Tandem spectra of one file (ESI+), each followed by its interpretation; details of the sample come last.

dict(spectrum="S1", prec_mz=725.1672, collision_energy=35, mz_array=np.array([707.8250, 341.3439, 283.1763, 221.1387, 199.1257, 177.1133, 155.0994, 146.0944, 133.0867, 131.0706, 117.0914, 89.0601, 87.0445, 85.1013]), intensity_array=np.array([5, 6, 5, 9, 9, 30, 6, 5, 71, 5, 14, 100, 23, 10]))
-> Fragments with one fitting formula: 89.0601 C4H9O2+, 87.0445 C4H7O2+, 85.1013 C6H13+. Commonly read as 89.0601 (polyethylene glycol unit), though other structures fit. Elutes at 0.3 min.

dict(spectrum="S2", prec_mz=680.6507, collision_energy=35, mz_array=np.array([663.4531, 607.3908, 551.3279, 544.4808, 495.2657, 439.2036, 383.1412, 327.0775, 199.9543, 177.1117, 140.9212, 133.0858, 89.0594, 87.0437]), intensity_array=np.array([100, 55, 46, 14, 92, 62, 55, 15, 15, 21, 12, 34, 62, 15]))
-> Fragments with one fitting formula: 133.0858 C6H13O3+, 89.0594 C4H9O2+, 87.0437 C4H7O2+. Commonly read as 133.0858 (polyethylene glycol unit), 89.0594 (polyethylene glycol unit), though other structures fit. Elutes at 0.3 min.

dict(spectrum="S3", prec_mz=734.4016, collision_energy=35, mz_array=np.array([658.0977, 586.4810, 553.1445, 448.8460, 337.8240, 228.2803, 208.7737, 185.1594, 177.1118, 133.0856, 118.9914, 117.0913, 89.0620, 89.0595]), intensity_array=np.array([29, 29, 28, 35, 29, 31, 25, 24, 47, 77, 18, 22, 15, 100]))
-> Fragments with one fitting formula: 133.0856 C6H13O3+, 117.0913 C6H13O2+, 89.0595 C4H9O2+. Commonly read as 133.0856 (polyethylene glycol unit), 89.0595 (polyethylene glycol unit), though other structures fit. Elutes at 0.5 min.

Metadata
Organism or sample type: Homo sapiens
Acquired on: Obitrap ID-X Tribrid
Decomposition stage: Fresh
Material: tibial bone
Time: 2-10 days (fresh, pre-placement)
Clinical group: deceased body donor
Method: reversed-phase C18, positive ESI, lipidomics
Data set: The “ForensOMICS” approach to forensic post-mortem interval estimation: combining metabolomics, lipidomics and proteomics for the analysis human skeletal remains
